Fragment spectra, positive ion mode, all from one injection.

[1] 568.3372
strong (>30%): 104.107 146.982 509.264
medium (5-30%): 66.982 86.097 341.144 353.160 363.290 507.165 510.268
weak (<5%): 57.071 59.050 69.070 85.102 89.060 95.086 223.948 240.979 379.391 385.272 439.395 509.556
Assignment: Likely formula C28H52NO7P ([M+Na]+, ion C28H52NNaO7P+). Class: Glycerophospholipids. Retention 26.4 min.
Peak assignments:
  509.264: C25H43NaO7P+ loss of C3H9N
  363.290: C23H39O3+
  146.982: C2H5NaO4P+
  104.107: C5H14NO+
  95.086: C7H11+
  86.097: C5H12N+

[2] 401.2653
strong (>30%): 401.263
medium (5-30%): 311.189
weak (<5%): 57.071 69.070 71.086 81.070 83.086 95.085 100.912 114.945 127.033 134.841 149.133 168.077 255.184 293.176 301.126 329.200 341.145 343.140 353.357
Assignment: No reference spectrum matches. No confident formula. By mass alone: 168.077 C7H10N3O2+, 149.133 C11H17+, 95.085 C7H11+, 83.086 C6H11+, 81.070 C6H9+, 71.086 C5H11+, 69.070 C5H9+, 57.071 C4H9+. Retention 26.6 min.

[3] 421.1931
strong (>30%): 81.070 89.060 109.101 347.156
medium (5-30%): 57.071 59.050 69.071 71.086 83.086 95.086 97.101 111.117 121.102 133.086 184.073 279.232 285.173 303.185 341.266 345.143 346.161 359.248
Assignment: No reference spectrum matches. Candidate ion formulas, none certain: C16H29N4O9+ (82% of fragment height). Neutral losses: C2H5NO2 to 346.161. By mass alone: 121.102 C9H13+, 111.117 C8H15+, 109.101 C8H13+, 97.101 C7H13+, 95.086 C7H11+, 89.060 C4H9O2+, 83.086 C6H11+, 81.070 C6H9+, 71.086 C5H11+, 69.071 C5H9+, 59.050 C3H7O+, 57.071 C4H9+. Commonly read as 89.060 (polyethylene glycol unit), though other structures fit. Retention 26.4 min.

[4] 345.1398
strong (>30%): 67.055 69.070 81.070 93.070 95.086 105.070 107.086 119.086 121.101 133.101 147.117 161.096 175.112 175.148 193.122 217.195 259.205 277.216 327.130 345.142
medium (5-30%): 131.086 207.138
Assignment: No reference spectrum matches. No confident formula. Neutral losses: H2O to 327.130. By mass alone: 133.101 C10H13+, 131.086 C10H11+, 121.101 C9H13+, 119.086 C9H11+, 107.086 C8H11+, 105.070 C8H9+, 95.086 C7H11+, 93.070 C7H9+, 81.070 C6H9+, 69.070 C5H9+, 67.055 C5H7+. Retention 26.5 min.

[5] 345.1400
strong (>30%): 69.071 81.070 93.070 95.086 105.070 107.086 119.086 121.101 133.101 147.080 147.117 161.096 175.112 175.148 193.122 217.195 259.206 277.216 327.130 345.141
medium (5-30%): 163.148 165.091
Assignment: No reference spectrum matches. No confident formula. Neutral losses: H2O to 327.130. By mass alone: 147.117 C11H15+, 133.101 C10H13+, 121.101 C9H13+, 119.086 C9H11+, 107.086 C8H11+, 105.070 C8H9+, 95.086 C7H11+, 93.070 C7H9+, 81.070 C6H9+, 69.071 C5H9+. Retention 26.4 min.

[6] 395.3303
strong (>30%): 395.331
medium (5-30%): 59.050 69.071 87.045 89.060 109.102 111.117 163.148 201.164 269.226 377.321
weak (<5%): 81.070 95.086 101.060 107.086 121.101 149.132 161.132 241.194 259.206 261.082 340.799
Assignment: Best ion formula, uncertain: C28H43O+. Retention 26.4 min.
Structure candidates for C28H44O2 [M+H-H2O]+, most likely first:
  25-hydroxyvitamin D2, C=C1CCC(O)CC1=CC=C1CCCC2(C)C1CCC2C(C)C=CC(C)C(C)(C)O: 18%
  C=C1CCC(O)CC1=CC=C1CCCC2(C)C(C(C)C=CCC(C)(C)O)CCC12C: 8%
  something else: 74%
Peak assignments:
  395.331: C28H43O+ (precursor)
  377.321: C28H41+ loss of H2O
  269.226: C20H29+
  259.206: C18H27O+
  201.164: C15H21+
  163.148: C12H19+
  161.132: C12H17+
  149.132: C11H17+
  121.101: C9H13+
  111.117: C8H15+
  109.102: C8H13+
  107.086: C8H11+
  95.086: C7H11+
  81.070: C6H9+
  69.071: C5H9+
  59.050: C3H7O+

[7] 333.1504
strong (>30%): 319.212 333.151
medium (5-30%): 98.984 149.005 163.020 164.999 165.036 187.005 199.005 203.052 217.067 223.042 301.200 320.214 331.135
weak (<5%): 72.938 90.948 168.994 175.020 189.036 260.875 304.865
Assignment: Likely iron adduct ion: FeC18H29O2+. Retention 26.5 min.

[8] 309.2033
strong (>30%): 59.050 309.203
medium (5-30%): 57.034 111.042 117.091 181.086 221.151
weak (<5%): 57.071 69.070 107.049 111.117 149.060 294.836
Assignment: Tentatively 2,2,4-Trimethyl-1,3-pentadienol diisobutyrate, CC(C)C(=O)OCC(C)(C)C(OC(=O)C(C)C)C(C)C (C16H30O4, [M+Na]+). Retention 26.4 min.
Structure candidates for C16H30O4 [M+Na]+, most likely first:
  2,2,4-Trimethyl-1,3-pentadienol diisobutyrate, CC(C)C(=O)OCC(C)(C)C(OC(=O)C(C)C)C(C)C: 52%
  something else: 48%
Peak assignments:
  309.203: C16H30NaO4+ (precursor)
  221.151: C12H22NaO2+ loss of C4H8O2
  117.091: C6H13O2+
  111.117: C8H15+
  111.042: C4H8NaO2+
  107.049: C7H7O+
  59.050: C3H7O+
  57.034: C3H5O+

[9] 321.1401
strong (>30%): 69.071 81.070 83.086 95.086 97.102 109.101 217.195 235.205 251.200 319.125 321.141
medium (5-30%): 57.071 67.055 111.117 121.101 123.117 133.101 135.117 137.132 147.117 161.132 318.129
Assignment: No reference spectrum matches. No confident formula. By mass alone: 137.132 C10H17+, 135.117 C10H15+, 121.101 C9H13+, 111.117 C8H15+, 109.101 C8H13+, 97.102 C7H13+, 95.086 C7H11+, 83.086 C6H11+, 81.070 C6H9+, 69.071 C5H9+, 67.055 C5H7+, 57.071 C4H9+. Retention 26.6 min.

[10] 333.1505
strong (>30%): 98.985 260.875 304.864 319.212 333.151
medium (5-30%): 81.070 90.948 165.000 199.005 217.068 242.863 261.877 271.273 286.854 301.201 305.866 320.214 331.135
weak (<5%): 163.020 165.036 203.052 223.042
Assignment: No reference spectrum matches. No confident formula. By mass alone: 81.070 C6H9+. Retention 26.4 min.

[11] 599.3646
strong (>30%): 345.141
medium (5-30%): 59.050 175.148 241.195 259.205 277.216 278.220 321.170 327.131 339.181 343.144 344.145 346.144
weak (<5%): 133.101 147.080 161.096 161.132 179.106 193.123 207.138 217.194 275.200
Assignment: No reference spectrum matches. Candidate ion formulas, none certain: C29H51N4O9+ (86% of fragment height). By mass alone: 59.050 C3H7O+. Retention 26.6 min.

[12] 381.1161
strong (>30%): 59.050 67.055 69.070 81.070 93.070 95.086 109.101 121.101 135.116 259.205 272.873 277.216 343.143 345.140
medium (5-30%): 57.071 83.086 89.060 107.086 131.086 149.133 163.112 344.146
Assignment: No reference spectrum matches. No confident formula. Neutral losses: HCl to 345.140. By mass alone: 149.133 C11H17+, 131.086 C10H11+, 121.101 C9H13+, 109.101 C8H13+, 107.086 C8H11+, 95.086 C7H11+, 93.070 C7H9+, 89.060 C4H9O2+, 83.086 C6H11+, 81.070 C6H9+, 69.070 C5H9+, 67.055 C5H7+, 59.050 C3H7O+, 57.071 C4H9+. Commonly read as 89.060 (polyethylene glycol unit), though other structures fit. Retention 26.4 min.

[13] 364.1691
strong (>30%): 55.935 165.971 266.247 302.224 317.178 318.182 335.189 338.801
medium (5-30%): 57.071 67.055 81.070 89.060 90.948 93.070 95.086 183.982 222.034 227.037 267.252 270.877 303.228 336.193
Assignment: Likely iron adduct ion: FeC17H30N3O2+. A better scan would help confirm this. Retention 26.4 min.

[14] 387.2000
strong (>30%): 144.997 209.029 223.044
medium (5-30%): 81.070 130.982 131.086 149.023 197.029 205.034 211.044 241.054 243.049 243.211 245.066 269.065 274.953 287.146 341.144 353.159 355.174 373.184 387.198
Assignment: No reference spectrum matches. No confident formula. Neutral losses: CH4O to 355.174. By mass alone: 131.086 C10H11+, 81.070 C6H9+. Retention 26.4 min.

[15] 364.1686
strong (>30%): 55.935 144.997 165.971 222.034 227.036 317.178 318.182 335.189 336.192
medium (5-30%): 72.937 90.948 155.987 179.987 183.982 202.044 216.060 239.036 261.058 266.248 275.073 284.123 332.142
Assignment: Likely iron adduct ion: FeC17H30N3O2+. Retention 26.6 min.

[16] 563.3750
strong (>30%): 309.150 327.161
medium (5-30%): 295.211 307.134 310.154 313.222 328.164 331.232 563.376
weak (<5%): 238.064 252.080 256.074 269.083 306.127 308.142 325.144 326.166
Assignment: Best ion formula, uncertain: C27H56NaO10+. This ion alone may not settle the call. Retention 26.6 min.

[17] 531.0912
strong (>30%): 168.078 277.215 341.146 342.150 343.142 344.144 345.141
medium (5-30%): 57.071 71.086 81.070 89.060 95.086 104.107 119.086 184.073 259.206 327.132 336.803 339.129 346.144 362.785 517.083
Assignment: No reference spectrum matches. No confident formula. By mass alone: 119.086 C9H11+, 104.107 C5H14NO+, 95.086 C7H11+, 89.060 C4H9O2+, 81.070 C6H9+, 71.086 C5H11+, 57.071 C4H9+. Commonly read as 104.107 (choline), 89.060 (polyethylene glycol unit), though other structures fit. Retention 26.4 min.

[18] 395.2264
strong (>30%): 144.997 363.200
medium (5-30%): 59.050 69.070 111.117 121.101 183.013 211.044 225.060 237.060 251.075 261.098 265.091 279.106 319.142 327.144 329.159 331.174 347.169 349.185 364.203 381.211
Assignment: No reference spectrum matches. No confident formula. Neutral losses: CH4O to 363.200, C2H6O to 349.185. By mass alone: 121.101 C9H13+, 111.117 C8H15+, 69.070 C5H9+, 59.050 C3H7O+. Retention 26.7 min.

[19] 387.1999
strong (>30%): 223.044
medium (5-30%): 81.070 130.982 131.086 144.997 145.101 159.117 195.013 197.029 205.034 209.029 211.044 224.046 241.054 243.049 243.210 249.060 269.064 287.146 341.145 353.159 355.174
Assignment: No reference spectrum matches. No confident formula. Neutral losses: CH4O to 355.174. By mass alone: 159.117 C12H15+, 145.101 C11H13+, 131.086 C10H11+, 81.070 C6H9+. Retention 26.6 min.

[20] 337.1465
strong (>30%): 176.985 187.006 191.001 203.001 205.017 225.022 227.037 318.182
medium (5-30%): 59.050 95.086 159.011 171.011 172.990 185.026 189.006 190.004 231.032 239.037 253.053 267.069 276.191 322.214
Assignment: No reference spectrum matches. No confident formula. By mass alone: 95.086 C7H11+, 59.050 C3H7O+. Retention 26.5 min.

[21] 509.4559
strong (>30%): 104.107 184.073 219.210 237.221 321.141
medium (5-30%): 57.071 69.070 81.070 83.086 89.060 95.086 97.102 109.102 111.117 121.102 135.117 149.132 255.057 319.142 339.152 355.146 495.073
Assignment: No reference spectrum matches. No confident formula. By mass alone: 149.132 C11H17+, 135.117 C10H15+, 121.102 C9H13+, 111.117 C8H15+, 109.102 C8H13+, 104.107 C5H14NO+, 97.102 C7H13+, 95.086 C7H11+, 89.060 C4H9O2+, 83.086 C6H11+, 81.070 C6H9+, 69.070 C5H9+, 57.071 C4H9+. Commonly read as 104.107 (choline), 89.060 (polyethylene glycol unit), though other structures fit. Retention 26.7 min.

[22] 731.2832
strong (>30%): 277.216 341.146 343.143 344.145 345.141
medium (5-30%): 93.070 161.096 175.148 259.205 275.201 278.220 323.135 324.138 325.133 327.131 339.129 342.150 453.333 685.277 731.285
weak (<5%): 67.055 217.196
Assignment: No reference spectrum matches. Candidate ion formulas, none certain: C27H47N4O19+ (100% of fragment height). By mass alone: 93.070 C7H9+. Retention 26.4 min.

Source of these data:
Sample origin: Bathymodiolus azoricus
MS platform: Q Exactive
Study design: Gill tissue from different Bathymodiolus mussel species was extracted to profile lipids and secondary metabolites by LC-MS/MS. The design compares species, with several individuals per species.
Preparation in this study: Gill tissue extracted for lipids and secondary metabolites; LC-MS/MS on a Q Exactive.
Material: gill tissue
Study: Bathymodiolus comp
Repository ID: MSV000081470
